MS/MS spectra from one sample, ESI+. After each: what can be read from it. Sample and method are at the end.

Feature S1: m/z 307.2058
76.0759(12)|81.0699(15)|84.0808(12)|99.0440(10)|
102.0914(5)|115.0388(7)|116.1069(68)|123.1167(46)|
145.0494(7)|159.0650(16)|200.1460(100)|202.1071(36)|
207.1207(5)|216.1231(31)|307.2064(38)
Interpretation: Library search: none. No confident formula. Low-mass fragments fit 123.1167 C9H15+, 116.1069 C6H14NO+, 99.0440 C5H7O2+, 84.0808 C5H10N+, 81.0699 C6H9+, 76.0759 C3H10NO+. Retention 2.3 min.

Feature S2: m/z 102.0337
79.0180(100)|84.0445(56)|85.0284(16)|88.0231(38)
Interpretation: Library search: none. No confident formula. Retention 2.3 min.

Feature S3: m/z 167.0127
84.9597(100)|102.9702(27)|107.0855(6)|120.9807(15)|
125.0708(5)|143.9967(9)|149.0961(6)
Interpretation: Reads as inorganic or metal-containing ion. (p = 0.80). Retention 2.3 min.

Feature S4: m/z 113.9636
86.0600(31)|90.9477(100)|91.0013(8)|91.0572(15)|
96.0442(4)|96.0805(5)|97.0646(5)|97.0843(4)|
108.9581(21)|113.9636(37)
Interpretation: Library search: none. No confident formula. Retention 2.4 min.

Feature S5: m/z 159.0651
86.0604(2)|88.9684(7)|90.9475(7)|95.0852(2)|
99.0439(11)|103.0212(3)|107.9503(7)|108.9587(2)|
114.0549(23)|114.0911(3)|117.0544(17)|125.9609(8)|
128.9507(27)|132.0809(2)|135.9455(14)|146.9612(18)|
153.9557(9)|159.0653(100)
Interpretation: Ion formula probably C7H11O4+. A better scan would help confirm this. Retention 2.4 min.

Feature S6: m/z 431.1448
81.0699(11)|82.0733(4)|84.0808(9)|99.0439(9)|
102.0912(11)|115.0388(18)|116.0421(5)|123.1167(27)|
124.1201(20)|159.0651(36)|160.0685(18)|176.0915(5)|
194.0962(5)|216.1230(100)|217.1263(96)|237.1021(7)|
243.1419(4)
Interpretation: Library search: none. No confident formula. Low-mass fragments fit 159.0651 C7H11O4+, 123.1167 C9H15+, 115.0388 C5H7O3+, 102.0912 C5H12NO+, 99.0439 C5H7O2+, 84.0808 C5H10N+, 81.0699 C6H9+. Retention 2.4 min.

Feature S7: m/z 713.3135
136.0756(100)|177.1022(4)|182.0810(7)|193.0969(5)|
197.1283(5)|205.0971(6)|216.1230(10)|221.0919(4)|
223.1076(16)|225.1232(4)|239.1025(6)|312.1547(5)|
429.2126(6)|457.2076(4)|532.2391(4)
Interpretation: C34H45N6O11+; most likely C34H44N6O11 as [M+H]+. No structure assigned. (p = 0.88). Retention 2.4 min.
Possible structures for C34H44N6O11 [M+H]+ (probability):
CC(C)CC(NC(=O)C1CCC(=O)N1)C(=O)NC(CO)C(=O)NC(Cc1ccc(O)cc1)C(=O)NCC(=O)NC(Cc1ccc(O)cc1)C(=O)O (in silico), p=0.14
CCC(C)C(NC(=O)C1CCC(=O)N1)C(=O)NC(CO)C(=O)NC(Cc1ccc(O)cc1)C(=O)NCC(=O)NC(Cc1ccc(O)cc1)C(=O)O (in silico), p=0.04
none of these, p=0.82
Peak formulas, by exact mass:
136.0756: C8H10NO+
177.1022: C10H13N2O+
182.0810: C9H12NO3+
193.0969: C10H13N2O2+
197.1283: C10H17N2O2+
205.0971: C11H13N2O2+
216.1230: C10H18NO4+
221.0919: C11H13N2O3+
223.1076: C11H15N2O3+
225.1232: C11H17N2O3+
239.1025: C11H15N2O4+
312.1547: C14H22N3O5+
532.2391: C25H34N5O8+ (C9H11NO3 lost)

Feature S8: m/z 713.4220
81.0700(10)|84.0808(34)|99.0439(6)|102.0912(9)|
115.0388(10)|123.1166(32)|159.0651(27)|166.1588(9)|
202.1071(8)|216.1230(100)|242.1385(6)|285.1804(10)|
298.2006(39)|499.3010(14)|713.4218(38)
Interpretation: Ion formula probably C36H61N2O12+. (p = 0.67). Retention 2.5 min.
Peak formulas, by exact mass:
81.0700: C6H9+
84.0808: C5H10N+
99.0439: C5H7O2+
102.0912: C5H12NO+
115.0388: C5H7O3+
123.1166: C9H15+
159.0651: C7H11O4+
166.1588: C11H20N+
202.1071: C9H16NO4+
216.1230: C10H18NO4+
242.1385: C12H20NO4+
285.1804: C14H25N2O4+
298.2006: C16H28NO4+
499.3010: C25H43N2O8+
713.4218: precursor

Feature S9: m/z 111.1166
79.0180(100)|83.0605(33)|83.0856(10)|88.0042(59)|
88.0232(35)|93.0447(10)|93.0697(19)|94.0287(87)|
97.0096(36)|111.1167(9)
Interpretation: Ion formula probably C8H15+. Possibly formed in the source. Much of the strong signal is not assigned to this ion. Retention 2.5 min.

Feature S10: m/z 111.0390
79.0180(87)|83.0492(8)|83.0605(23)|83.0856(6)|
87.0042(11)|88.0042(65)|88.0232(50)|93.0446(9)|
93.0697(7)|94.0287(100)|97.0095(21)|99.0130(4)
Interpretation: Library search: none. No confident formula. Retention 2.5 min.

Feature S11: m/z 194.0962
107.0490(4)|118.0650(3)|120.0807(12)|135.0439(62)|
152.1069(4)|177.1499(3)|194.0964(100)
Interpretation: Composition C14H12N+; not identified further. A better scan would help confirm this. Retention 2.5 min.

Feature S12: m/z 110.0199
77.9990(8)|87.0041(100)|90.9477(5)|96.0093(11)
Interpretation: Probably not a sample metabolite as such: magnesium adduct ion, MgC2H4N3O+. (p = 0.92). Retention 2.6 min.

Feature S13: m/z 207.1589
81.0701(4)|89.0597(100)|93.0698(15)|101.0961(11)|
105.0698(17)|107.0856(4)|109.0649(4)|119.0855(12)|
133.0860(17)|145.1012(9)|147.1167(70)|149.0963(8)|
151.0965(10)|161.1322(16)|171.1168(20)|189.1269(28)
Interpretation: [M+H]+ of C10H22O4; probably Triethylene glycol monobutyl ether, CCCCOCCOCCOCCO or a near isomer. Likely class: Organooxygen compounds. (p = 0.82). Retention 2.6 min.
Possible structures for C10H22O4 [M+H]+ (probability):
Triethylene glycol monobutyl ether, CCCCOCCOCCOCCO, p=0.49
none of these, p=0.51
Peak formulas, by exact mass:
81.0701: C6H9+ (C4H14O4 lost)
89.0597: C4H9O2+ (C6H14O2 lost)
93.0698: C7H9+ (C3H14O4 lost)
101.0961: C6H13O+ (C4H10O3 lost)
105.0698: C8H9+ (C2H14O4 lost)
107.0856: C8H11+ (C2H12O4 lost)
109.0649: C7H9O+ (C3H14O3 lost)
119.0855: C9H11+ (CH12O4 lost)
133.0860: C6H13O3+ (C4H10O lost)
151.0965: C6H15O4+ (C4H8 lost)

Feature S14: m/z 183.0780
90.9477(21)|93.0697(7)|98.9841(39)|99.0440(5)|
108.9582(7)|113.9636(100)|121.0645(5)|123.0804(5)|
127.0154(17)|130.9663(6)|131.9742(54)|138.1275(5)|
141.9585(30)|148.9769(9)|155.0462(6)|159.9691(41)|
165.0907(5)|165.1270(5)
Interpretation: Ion formula probably C6H16O4P+. A better scan would help confirm this. Much of the strong signal is not assigned to this ion. Retention 2.6 min.

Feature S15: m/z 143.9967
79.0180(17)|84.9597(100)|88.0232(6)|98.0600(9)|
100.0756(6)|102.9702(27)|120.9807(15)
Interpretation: Probably not a sample metabolite as such: calcium adduct ion, CaC3H6NO3+. (p = 0.58). Retention 2.7 min.

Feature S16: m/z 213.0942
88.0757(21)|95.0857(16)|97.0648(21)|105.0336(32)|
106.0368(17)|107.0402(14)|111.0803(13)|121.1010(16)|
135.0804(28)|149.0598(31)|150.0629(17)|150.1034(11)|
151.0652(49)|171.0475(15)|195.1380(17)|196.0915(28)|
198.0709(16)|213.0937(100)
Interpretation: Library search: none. No confident formula. Precursor loses C3H6 to 171.0475. Low-mass fragments fit 135.0804 C9H11O+, 121.1010 C9H13+, 111.0803 C7H11O+, 97.0648 C6H9O+, 95.0857 C7H11+, 88.0757 C4H10NO+. Retention 2.7 min.

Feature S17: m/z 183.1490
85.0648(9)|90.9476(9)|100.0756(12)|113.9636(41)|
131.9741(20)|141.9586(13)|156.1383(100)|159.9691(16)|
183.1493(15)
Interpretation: C10H19N2O+; most likely C10H18N2O as [M+H]+. No structure assigned. A better scan would help confirm this. (p = 0.89). Retention 2.7 min.
Peak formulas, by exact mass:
85.0648: C5H9O+ (C5H10N2 lost)
100.0756: C5H10NO+ (C5H9N lost)
156.1383: C9H18NO+ (HCN lost)
183.1493: precursor

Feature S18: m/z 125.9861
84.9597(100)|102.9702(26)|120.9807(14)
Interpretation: Probably not a sample metabolite as such: calcium adduct ion, CaC3H4NO2+. (p = 0.65). Retention 2.8 min.

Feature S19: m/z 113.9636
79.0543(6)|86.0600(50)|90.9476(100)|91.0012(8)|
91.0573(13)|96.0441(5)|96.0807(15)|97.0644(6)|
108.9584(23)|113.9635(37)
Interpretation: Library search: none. No confident formula. Retention 2.8 min.

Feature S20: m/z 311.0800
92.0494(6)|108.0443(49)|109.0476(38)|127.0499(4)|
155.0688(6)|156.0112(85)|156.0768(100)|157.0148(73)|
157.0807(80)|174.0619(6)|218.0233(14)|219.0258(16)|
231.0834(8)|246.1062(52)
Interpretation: Likely Sulfadimethoxine, COc1cc(NS(=O)(=O)c2ccc(N)cc2)nc(OC)n1 (C12H14N4O4S, [M+H]+). Likely class: Benzene and substituted derivatives. (p = 0.71). Retention 2.9 min.
Possible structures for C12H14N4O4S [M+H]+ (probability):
Sulfadimethoxine, COc1cc(NS(=O)(=O)c2ccc(N)cc2)nc(OC)n1, p=0.71
sulphamoprine, COc1cc(OC)nc(NS(=O)(=O)c2ccc(N)cc2)n1, p=0.17
Sulfadoxine, COc1ncnc(NS(=O)(=O)c2ccc(N)cc2)c1OC, p=0.06
none of these, p=0.06
Peak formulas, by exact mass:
92.0494: C6H6N+ (piece *c1ccc(N)cc1)
108.0443: C6H6NO+
127.0499: C5H7N2O2+ (C7H8N2O2S lost)
156.0112: C6H6NO2S+ (piece *S(=O)(=O)c1ccc(N)cc1)
156.0768: C6H10N3O2+ (piece *Nc1cc(OC)nc(OC)n1)
218.0233: C6H8N3O4S+ (piece *S(=O)(=O)Nc1cc(OC)nc(OC)n1)

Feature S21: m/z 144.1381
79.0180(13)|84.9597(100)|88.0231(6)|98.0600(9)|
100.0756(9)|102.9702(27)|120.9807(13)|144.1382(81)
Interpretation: Composition C8H18NO+; not identified further. A better scan would help confirm this. Much of the strong signal is not assigned to this ion. Retention 2.9 min.

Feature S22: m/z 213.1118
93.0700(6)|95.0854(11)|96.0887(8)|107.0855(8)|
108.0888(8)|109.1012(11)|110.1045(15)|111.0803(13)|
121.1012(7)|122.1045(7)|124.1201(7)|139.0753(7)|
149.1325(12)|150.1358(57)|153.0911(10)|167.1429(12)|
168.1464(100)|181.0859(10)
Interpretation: Composition C11H17O4+; not identified further. A better scan would help confirm this. Much of the strong signal is not assigned to this ion. Retention 3.0 min.

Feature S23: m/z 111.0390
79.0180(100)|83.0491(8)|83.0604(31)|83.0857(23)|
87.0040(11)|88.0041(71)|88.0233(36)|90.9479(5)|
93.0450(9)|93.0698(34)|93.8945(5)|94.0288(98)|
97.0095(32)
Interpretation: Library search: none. No confident formula. Retention 3.0 min.

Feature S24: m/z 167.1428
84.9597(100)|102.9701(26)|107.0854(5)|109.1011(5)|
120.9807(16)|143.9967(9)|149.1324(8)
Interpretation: Composition C11H19O+; not identified further. Much of the strong signal is not assigned to this ion. Retention 3.0 min.

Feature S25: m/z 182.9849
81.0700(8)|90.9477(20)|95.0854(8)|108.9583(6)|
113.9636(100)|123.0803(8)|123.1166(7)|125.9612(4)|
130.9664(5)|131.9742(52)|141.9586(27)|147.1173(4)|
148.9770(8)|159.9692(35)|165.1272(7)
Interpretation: Reads as inorganic or metal-containing ion. A better scan would help confirm this. (p = 0.78). Retention 3.0 min.

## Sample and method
Species: Homo sapiens
Mass spectrometer: Q Exactive
Sample metadata: clinical group: no disease reported; extract: methanol-water (1:1); material: tooth powder; method: C18 reverse phase, ESI positive, Q Exactive
Title: phase2 1000 teeth
Keywords: Teeth, Stains
